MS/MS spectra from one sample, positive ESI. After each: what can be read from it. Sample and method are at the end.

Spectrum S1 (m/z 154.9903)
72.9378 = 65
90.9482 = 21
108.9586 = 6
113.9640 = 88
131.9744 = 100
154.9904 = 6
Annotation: Reads as inorganic or metal-containing ion. Confidence 0.80. Observed at 4.9 min.

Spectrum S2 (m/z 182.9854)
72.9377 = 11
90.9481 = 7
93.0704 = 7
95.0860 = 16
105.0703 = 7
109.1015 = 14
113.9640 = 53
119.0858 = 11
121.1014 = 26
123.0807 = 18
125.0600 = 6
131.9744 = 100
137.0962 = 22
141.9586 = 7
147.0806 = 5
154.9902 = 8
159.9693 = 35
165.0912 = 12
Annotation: Likely iron adduct ion: FeC5H7N2O2+. A better scan would help confirm this. Confidence 0.92. Observed at 5.0 min.

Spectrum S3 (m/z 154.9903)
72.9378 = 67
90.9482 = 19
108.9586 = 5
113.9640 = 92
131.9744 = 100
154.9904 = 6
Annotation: Reads as inorganic or metal-containing ion. Confidence 0.80. Observed at 5.0 min.

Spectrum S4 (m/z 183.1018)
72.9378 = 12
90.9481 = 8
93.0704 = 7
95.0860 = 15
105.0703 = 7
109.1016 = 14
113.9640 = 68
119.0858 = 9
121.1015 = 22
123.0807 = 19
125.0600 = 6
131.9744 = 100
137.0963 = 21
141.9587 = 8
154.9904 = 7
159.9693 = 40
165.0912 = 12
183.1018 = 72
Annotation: Composition C10H15O3+; not identified further. A better scan would help confirm this. Some main peaks are unassigned, so the spectrum may be mixed. Observed at 5.0 min.

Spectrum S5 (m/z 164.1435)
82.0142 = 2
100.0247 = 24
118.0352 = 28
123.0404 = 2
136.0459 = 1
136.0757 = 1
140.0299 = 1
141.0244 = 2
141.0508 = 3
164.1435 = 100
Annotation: Tentative composition C11H18N+. May be an in-source fragment. Observed at 5.0 min.

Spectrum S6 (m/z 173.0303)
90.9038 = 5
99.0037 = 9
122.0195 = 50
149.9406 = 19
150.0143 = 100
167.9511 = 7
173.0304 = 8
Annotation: Reads as inorganic or metal-containing ion. A better scan would help confirm this. Confidence 0.78. Observed at 5.1 min.

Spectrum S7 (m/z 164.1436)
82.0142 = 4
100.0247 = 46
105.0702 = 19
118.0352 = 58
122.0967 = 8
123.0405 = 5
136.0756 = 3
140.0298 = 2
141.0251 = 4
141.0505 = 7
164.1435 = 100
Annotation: Tentative composition C11H18N+. The call may need more than this one scan. Observed at 5.2 min.

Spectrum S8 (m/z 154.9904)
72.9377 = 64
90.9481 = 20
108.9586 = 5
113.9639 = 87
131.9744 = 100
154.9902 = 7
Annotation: Reads as inorganic or metal-containing ion. Confidence 0.80. Observed at 5.2 min.

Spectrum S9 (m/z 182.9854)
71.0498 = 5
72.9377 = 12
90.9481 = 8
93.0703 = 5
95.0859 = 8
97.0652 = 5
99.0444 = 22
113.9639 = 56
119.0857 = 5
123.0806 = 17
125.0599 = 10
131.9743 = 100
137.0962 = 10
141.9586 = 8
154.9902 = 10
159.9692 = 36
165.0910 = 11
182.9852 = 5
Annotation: Reads as inorganic or metal-containing ion. A better scan would help confirm this. Confidence 0.78. Observed at 5.2 min.

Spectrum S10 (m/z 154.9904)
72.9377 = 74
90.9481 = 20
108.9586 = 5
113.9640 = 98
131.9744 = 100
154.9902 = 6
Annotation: Reads as inorganic or metal-containing ion. Confidence 0.80. Observed at 5.3 min.

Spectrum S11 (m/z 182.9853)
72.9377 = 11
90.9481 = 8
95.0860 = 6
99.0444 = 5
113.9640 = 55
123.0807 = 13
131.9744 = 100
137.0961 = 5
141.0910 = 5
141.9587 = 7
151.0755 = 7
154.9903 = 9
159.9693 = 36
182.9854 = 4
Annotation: Reads as inorganic or metal-containing ion. A better scan would help confirm this. Confidence 0.78. Observed at 5.4 min.

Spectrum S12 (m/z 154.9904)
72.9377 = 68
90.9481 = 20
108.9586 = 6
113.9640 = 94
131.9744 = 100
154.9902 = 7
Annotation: Reads as inorganic or metal-containing ion. Confidence 0.80. Observed at 5.4 min.

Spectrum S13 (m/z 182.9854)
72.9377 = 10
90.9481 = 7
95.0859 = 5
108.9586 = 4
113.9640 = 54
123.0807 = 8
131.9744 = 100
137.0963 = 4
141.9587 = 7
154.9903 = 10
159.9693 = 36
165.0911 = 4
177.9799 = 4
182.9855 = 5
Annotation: Reads as inorganic or metal-containing ion. A better scan would help confirm this. Confidence 0.78. Observed at 5.5 min.

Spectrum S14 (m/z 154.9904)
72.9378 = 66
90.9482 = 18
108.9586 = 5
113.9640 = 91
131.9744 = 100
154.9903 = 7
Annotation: Reads as inorganic or metal-containing ion. Confidence 0.80. Observed at 5.5 min.

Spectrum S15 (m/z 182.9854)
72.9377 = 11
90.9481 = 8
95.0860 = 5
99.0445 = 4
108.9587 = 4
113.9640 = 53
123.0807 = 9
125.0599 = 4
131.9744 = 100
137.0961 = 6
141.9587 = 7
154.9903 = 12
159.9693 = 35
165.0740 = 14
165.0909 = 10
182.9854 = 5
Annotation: Reads as inorganic or metal-containing ion. A better scan would help confirm this. Confidence 0.78. Observed at 5.6 min.

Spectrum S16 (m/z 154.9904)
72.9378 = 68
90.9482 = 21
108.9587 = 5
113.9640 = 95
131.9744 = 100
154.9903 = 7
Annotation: Reads as inorganic or metal-containing ion. Confidence 0.80. Observed at 5.6 min.

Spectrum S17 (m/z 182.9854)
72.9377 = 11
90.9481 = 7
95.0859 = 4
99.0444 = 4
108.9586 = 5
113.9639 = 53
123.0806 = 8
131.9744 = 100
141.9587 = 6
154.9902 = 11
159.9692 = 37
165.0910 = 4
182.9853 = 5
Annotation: Reads as inorganic or metal-containing ion. A better scan would help confirm this. Confidence 0.78. Observed at 5.7 min.

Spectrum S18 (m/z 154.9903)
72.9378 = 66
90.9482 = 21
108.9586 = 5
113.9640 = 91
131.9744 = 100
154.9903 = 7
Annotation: Reads as inorganic or metal-containing ion. Confidence 0.80. Observed at 5.7 min.

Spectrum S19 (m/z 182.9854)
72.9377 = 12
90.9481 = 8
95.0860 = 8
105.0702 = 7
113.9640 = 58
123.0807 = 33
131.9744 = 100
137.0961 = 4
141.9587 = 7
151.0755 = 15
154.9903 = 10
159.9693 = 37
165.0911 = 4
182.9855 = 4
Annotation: Likely iron adduct ion: FeC5H7N2O2+. A better scan would help confirm this. Confidence 0.89. Observed at 5.8 min.

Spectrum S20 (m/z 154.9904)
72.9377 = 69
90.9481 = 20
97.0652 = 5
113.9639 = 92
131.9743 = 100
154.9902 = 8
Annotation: Reads as inorganic or metal-containing ion. Confidence 0.80. Observed at 5.8 min.

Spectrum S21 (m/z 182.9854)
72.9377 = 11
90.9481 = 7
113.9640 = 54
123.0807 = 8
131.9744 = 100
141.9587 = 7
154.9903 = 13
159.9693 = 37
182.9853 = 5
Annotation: Likely iron adduct ion: FeC5H7N2O2+. A better scan would help confirm this. Confidence 0.89. Observed at 5.9 min.

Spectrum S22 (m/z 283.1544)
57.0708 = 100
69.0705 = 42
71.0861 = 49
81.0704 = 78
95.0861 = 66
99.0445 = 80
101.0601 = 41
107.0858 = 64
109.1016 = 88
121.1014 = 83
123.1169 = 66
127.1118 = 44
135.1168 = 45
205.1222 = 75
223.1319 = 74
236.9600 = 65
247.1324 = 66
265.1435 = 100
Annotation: Mass differences fit H2O to 265.1435, C6H10O5 to 121.1014. Fragments with one fitting formula: 135.1168 C10H15+, 127.1118 C8H15O+, 123.1169 C9H15+, 121.1014 C9H13+, 109.1016 C8H13+, 107.0858 C8H11+, 101.0601 C5H9O2+, 99.0445 C5H7O2+, 95.0861 C7H11+, 81.0704 C6H9+, 71.0861 C5H11+, 69.0705 C5H9+. No confident formula. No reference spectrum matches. Observed at 5.9 min.

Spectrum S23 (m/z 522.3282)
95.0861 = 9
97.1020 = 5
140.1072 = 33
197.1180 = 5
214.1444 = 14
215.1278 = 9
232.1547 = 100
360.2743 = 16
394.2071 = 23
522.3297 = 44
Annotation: C25H48NO10+; most likely C25H47NO10 as [M+H]+. No structure assigned. Class: Fatty Acyls. Confidence 0.85. Observed at 5.9 min.
Peak formulas, by exact mass: m/z 522.3297 C25H48NO10+ (precursor) | m/z 394.2071 C17H32NO9+ | m/z 360.2743 C19H38NO5+ | m/z 232.1547 C11H22NO4+ | m/z 215.1278 C11H19O4+ | m/z 214.1444 C11H20NO3+ | m/z 197.1180 C11H17O3+ | m/z 140.1072 C8H14NO+ | m/z 97.1020 C7H13+ | m/z 95.0861 C7H11+

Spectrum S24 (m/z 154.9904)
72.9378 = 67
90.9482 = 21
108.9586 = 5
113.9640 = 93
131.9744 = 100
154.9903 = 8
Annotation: Reads as inorganic or metal-containing ion. Confidence 0.80. Observed at 5.9 min.

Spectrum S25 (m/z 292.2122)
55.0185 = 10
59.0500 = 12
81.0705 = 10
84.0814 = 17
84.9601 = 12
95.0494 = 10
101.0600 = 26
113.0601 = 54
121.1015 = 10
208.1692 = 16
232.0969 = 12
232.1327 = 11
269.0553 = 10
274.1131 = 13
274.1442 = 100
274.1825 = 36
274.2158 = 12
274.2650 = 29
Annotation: Composition C14H30NO5+; not identified further. A better scan would help confirm this. Observed at 5.9 min.

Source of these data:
Source given for the study: environmental samples
This injection: method: laboratory 7; material: algae extract; extract: PPL solid-phase extraction
Title: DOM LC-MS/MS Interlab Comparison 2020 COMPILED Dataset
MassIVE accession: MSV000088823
